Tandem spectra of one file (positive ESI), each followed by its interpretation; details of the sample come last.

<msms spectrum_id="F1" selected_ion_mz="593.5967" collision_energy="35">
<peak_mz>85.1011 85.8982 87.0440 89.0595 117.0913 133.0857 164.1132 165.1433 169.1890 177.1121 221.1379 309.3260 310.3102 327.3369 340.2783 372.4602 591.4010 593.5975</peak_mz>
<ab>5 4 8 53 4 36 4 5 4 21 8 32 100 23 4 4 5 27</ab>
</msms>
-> [M+H]+ of C38H76N2O2; a weak lead is CCCCCCCCCCCCCCCCCC(=O)NCCNC(=O)CCCCCCCCCCCCCCCCC or something close to it. Class: Fatty Acyls. The spectrum may be mixed. It comes off at 9.6 min.
Peak assignments: 593.5975 precursor; 327.3369 C20H43N2O+; 310.3102 C20H40NO+; 309.3260 C20H41N2+; 117.0913 C6H13O2+; 87.0440 C4H7O2+; 85.1011 C6H13+
Ranked candidates for C38H76N2O2 [M+H]+: 0.64 CCCCCCCCCCCCCCCCCC(=O)NCCNC(=O)CCCCCCCCCCCCCCCCC; 0.36 not listed

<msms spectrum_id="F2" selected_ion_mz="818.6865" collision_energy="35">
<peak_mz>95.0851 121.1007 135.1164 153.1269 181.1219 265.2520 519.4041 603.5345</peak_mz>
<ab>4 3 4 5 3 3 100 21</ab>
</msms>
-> Best ion formula, uncertain: C50H92NO7+. It comes off at 9.5 min.
Peak assignments: 603.5345 C39H71O4+; 519.4041 C32H55O5+; 153.1269 C10H17O+; 135.1164 C10H15+; 95.0851 C7H11+

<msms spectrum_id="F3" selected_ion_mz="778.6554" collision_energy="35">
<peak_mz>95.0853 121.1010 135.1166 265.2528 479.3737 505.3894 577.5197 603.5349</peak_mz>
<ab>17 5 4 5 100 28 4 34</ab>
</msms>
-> Best ion formula, uncertain: C47H88NO7+. It comes off at 9.4 min.
Peak assignments: 603.5349 C39H71O4+; 505.3894 C31H53O5+; 479.3737 C29H51O5+; 265.2528 C18H33O+; 121.1010 C9H13+; 95.0853 C7H11+

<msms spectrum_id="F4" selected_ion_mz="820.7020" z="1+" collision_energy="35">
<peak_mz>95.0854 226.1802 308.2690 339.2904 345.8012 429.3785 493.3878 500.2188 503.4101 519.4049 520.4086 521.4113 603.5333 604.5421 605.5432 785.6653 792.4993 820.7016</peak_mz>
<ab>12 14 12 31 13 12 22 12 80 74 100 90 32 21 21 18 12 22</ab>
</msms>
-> Best ion formula, uncertain: C50H94NO7+. It comes off at 9.5 min.
Peak assignments: 820.7016 precursor; 785.6653 C50H89O6+; 604.5421 C39H72O4+•; 603.5333 C39H71O4+; 519.4049 C32H55O5+; 503.4101 C32H55O4+; 493.3878 C30H53O5+; 339.2904 C21H39O3+; 226.1802 C13H24NO2+; 95.0854 C7H11+

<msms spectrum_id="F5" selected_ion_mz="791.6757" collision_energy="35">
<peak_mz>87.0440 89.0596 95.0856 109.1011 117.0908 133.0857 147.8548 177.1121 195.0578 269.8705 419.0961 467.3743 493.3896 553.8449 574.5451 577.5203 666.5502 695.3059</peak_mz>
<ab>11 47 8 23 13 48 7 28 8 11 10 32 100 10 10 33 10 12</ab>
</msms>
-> Best ion formula, uncertain: C49H91O7+. The spectrum may be mixed. It comes off at 9.5 min.
Peak assignments: 577.5203 C37H69O4+; 493.3896 C30H53O5+; 467.3743 C28H51O5+; 117.0908 C6H13O2+; 109.1011 C8H13+; 95.0856 C7H11+; 87.0440 C4H7O2+

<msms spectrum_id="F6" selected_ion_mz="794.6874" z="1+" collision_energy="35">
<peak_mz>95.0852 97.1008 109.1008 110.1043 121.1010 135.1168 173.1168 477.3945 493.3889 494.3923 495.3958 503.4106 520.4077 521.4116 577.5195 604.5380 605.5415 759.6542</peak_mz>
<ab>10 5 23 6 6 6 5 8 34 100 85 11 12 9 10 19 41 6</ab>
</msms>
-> Best ion formula, uncertain: C48H92NO7+. It comes off at 9.5 min.

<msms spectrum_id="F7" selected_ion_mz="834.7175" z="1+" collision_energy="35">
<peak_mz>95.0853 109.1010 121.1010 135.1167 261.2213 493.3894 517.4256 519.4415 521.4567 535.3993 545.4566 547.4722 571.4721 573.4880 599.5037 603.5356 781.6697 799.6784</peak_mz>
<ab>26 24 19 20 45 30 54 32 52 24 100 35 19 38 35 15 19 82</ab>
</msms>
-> Best ion formula, uncertain: C51H96NO7+. It comes off at 9.5 min.
Peak assignments: 799.6784 C51H91O6+; 781.6697 C51H89O5+; 603.5356 C39H71O4+; 573.4880 C37H65O4+; 547.4722 C35H63O4+; 545.4566 C35H61O4+; 535.3993 C32H55O6+; 521.4567 C33H61O4+; 519.4415 C33H59O4+; 517.4256 C33H57O4+; 493.3894 C30H53O5+; 261.2213 C18H29O+; 135.1167 C10H15+; 121.1010 C9H13+; 109.1010 C8H13+; 95.0853 C7H11+

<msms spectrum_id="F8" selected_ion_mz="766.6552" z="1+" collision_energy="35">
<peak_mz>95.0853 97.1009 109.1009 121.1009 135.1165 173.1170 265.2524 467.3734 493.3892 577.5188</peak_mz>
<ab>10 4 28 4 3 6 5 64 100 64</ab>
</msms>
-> Best ion formula, uncertain: C46H88NO7+. It comes off at 9.5 min.
Peak assignments: 577.5188 C37H69O4+; 493.3892 C30H53O5+; 467.3734 C28H51O5+; 265.2524 C18H33O+; 173.1170 C9H17O3+; 109.1009 C8H13+; 95.0853 C7H11+

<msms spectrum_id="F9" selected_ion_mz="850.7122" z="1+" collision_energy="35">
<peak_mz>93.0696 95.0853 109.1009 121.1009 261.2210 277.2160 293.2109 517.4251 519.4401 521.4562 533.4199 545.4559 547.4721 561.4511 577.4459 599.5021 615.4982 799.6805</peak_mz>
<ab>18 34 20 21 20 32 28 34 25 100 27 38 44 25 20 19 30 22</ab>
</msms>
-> Best ion formula, uncertain: C51H96NO8+. It comes off at 9.4 min.
Peak assignments: 577.4459 C35H61O6+; 561.4511 C35H61O5+; 547.4721 C35H63O4+; 545.4559 C35H61O4+; 533.4199 C33H57O5+; 521.4562 C33H61O4+; 519.4401 C33H59O4+; 517.4251 C33H57O4+; 293.2109 C18H29O3+; 277.2160 C18H29O2+; 261.2210 C18H29O+; 121.1009 C9H13+; 109.1009 C8H13+; 95.0853 C7H11+; 93.0696 C7H9+

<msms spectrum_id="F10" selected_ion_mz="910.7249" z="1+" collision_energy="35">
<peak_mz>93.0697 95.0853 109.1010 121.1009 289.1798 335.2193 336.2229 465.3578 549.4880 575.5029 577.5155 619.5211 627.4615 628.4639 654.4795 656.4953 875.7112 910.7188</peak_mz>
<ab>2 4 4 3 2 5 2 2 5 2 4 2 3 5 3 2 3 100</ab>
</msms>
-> Low-mass fragments fit 121.1009 C9H13+, 109.1010 C8H13+, 95.0853 C7H11+, 93.0697 C7H9+. No confident formula. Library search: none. It comes off at 9.4 min.

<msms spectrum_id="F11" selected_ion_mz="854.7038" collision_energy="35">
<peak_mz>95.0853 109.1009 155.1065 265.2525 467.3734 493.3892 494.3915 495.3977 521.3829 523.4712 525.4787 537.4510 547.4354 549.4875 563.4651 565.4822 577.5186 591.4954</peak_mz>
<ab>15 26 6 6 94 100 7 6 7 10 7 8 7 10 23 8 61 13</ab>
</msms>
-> Low-mass fragments fit 155.1065 C9H15O2+, 109.1009 C8H13+, 95.0853 C7H11+. No confident formula. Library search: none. It comes off at 9.4 min.

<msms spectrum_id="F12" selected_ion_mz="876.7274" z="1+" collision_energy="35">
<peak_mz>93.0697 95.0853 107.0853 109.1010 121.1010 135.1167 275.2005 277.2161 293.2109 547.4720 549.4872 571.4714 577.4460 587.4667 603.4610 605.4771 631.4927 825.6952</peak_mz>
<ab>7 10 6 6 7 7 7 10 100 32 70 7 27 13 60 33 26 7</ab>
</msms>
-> Best ion formula, uncertain: C53H98NO8+. It comes off at 9.6 min.
Peak assignments: 631.4927 C39H67O6+; 605.4771 C37H65O6+; 603.4610 C37H63O6+; 587.4667 C37H63O5+; 577.4460 C35H61O6+; 571.4714 C37H63O4+; 549.4872 C35H65O4+; 547.4720 C35H63O4+; 293.2109 C18H29O3+; 277.2161 C18H29O2+; 275.2005 C18H27O2+; 135.1167 C10H15+; 121.1010 C9H13+; 109.1010 C8H13+; 107.0853 C8H11+; 95.0853 C7H11+; 93.0697 C7H9+

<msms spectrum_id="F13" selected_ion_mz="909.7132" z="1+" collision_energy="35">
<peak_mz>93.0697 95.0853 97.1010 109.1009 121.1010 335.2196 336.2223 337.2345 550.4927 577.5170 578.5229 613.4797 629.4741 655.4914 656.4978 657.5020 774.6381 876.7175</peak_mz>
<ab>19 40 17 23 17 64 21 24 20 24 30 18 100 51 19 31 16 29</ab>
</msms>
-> Best ion formula, uncertain: C55H98NaO8+. It comes off at 9.6 min.
Peak assignments: 774.6381 C48H86O7+•; 337.2345 C18H34NaO4+; 121.1010 C9H13+; 109.1009 C8H13+; 97.1010 C7H13+; 95.0853 C7H11+; 93.0697 C7H9+

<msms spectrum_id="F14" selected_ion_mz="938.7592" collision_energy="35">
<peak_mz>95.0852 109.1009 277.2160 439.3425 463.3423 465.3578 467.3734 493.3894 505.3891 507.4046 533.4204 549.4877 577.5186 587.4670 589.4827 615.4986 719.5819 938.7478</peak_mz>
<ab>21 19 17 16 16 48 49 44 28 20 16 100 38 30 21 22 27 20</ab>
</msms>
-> Low-mass fragments fit 109.1009 C8H13+, 95.0852 C7H11+. No confident formula. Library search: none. The spectrum may be mixed. It comes off at 9.6 min.

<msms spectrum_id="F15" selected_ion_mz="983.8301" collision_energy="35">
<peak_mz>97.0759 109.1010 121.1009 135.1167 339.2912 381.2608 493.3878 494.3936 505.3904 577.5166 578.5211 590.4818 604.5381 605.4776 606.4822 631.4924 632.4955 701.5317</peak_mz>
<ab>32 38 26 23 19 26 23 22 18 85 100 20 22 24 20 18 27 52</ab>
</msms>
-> Low-mass fragments fit 135.1167 C10H15+, 121.1009 C9H13+, 109.1010 C8H13+, 97.0759 C5H9N2+. No confident formula. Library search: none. It comes off at 9.5 min.

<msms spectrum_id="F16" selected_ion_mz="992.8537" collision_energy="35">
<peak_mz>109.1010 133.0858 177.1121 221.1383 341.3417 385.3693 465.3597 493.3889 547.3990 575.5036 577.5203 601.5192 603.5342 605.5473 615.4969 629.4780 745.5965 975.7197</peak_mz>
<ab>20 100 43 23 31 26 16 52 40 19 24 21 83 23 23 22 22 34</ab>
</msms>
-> Low-mass fragments fit 109.1010 C8H13+. No confident formula. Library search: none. The spectrum may be mixed. It comes off at 9.4 min.

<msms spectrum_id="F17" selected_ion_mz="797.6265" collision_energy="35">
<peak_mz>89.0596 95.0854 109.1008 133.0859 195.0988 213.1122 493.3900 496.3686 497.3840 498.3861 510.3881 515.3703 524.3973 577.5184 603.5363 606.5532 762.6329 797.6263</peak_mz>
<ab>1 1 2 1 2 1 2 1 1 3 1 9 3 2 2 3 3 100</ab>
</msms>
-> Best ion formula, uncertain: C48H86NaO7+. It comes off at 9.5 min.
Peak assignments: 797.6263 precursor; 603.5363 C39H71O4+; 497.3840 C29H53O6+; 493.3900 C30H53O5+; 213.1122 C11H17O4+; 195.0988 C9H16NaO3+; 109.1008 C8H13+; 95.0854 C7H11+

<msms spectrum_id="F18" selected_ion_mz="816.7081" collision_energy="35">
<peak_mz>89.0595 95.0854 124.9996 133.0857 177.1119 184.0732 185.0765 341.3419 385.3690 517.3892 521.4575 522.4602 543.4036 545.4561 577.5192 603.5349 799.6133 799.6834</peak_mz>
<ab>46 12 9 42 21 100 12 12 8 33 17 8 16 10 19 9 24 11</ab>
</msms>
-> Low-mass fragments fit 95.0854 C7H11+, 89.0595 C4H9O2+. No confident formula. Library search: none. It comes off at 9.5 min.

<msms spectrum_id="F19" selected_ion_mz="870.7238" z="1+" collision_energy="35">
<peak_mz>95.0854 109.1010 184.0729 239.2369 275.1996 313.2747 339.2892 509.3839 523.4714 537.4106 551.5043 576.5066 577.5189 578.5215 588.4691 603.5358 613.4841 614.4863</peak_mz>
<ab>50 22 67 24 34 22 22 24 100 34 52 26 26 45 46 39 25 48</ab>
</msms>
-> Low-mass fragments fit 109.1010 C8H13+, 95.0854 C7H11+. No confident formula. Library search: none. It comes off at 9.6 min.

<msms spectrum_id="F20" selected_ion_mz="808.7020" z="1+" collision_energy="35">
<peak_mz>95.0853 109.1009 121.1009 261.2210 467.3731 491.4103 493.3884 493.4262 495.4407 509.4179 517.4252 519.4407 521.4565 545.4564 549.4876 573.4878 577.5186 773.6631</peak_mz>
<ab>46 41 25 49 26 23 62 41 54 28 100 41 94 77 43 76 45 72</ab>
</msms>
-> Best ion formula, uncertain: C49H94NO7+. Class: Glycerolipids. It comes off at 9.5 min.
Peak assignments: 773.6631 C49H89O6+; 577.5186 C37H69O4+; 549.4876 C35H65O4+; 521.4565 C33H61O4+; 519.4407 C33H59O4+; 509.4179 C31H57O5+; 495.4407 C31H59O4+; 493.4262 C31H57O4+; 493.3884 C30H53O5+; 491.4103 C31H55O4+; 467.3731 C28H51O5+; 261.2210 C18H29O+; 121.1009 C9H13+; 109.1009 C8H13+; 95.0853 C7H11+

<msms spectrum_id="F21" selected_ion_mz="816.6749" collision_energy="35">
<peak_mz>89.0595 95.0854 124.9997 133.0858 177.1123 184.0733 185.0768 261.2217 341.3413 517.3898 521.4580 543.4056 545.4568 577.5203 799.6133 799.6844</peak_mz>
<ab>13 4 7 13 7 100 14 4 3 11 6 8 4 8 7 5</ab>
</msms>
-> Low-mass fragments fit 89.0595 C4H9O2+. No confident formula. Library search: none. It comes off at 9.5 min.

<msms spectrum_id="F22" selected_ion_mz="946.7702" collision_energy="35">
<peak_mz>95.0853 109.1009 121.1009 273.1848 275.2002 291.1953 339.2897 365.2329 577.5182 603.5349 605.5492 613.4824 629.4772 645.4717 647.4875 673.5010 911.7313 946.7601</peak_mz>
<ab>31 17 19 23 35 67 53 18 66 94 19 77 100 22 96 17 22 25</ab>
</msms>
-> Best ion formula, uncertain: C57H104NO9+. It comes off at 9.4 min.
Peak assignments: 946.7601 precursor; 911.7313 C57H99O8+; 673.5010 C41H69O7+; 647.4875 C39H67O7+; 645.4717 C39H65O7+; 629.4772 C39H65O6+; 613.4824 C39H65O5+; 605.5492 C39H73O4+; 603.5349 C39H71O4+; 577.5182 C37H69O4+; 365.2329 C21H33O5+; 339.2897 C21H39O3+; 291.1953 C18H27O3+; 275.2002 C18H27O2+; 273.1848 C18H25O2+; 121.1009 C9H13+; 109.1009 C8H13+; 95.0853 C7H11+

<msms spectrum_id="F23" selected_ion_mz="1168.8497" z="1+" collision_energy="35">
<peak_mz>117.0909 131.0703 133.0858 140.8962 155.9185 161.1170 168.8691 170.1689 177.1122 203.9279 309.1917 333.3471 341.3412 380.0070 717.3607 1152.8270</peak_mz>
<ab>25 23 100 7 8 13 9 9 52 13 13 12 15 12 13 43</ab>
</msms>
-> [M+NH4]+ of C58H118O21; a weak lead is CCCCCCCCCCCCCCCCCCOCCOCCOCCOCCOCCOCCOCCOCCOCCOCCOCCOCCOCCOCCOCCOCCOCCOCCOCCOCCO or something close to it. It comes off at 9.5 min.
Peak assignments: 341.3412 C22H45O2+; 309.1917 C14H29O7+; 177.1122 C8H17O4+; 161.1170 C8H17O3+; 131.0703 C6H11O3+; 117.0909 C6H13O2+
Ranked candidates for C58H118O21 [M+NH4]+: 0.33 CCCCCCCCCCCCCCCCCCOCCOCCOCCOCCOCCOCCOCCOCCOCCOCCOCCOCCOCCOCCOCCOCCOCCOCCOCCOCCO; 0.67 not listed

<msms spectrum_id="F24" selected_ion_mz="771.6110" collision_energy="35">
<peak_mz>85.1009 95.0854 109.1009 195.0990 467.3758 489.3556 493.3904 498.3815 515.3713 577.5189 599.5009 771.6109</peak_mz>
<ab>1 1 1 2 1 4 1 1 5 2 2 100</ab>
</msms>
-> Best ion formula, uncertain: C46H84NaO7+. It comes off at 9.5 min.
Peak assignments: 771.6109 precursor; 577.5189 C37H69O4+; 515.3713 C30H52NaO5+; 195.0990 C9H16NaO3+; 109.1009 C8H13+; 95.0854 C7H11+; 85.1009 C6H13+

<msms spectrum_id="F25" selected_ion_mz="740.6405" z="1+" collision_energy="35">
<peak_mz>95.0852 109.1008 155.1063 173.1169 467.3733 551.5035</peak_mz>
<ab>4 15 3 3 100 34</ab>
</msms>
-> Best ion formula, uncertain: C44H86NO7+. It comes off at 9.4 min.
Peak assignments: 551.5035 C35H67O4+; 467.3733 C28H51O5+; 109.1008 C8H13+

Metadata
Organism or sample type: Homo sapiens
Acquired on: Obitrap ID-X Tribrid
Run details: method: reversed-phase C18, positive ESI, lipidomics; clinical group: deceased body donor; material: tibial bone; time: 2-10 days (fresh, pre-placement); decomposition stage: Fresh
Project: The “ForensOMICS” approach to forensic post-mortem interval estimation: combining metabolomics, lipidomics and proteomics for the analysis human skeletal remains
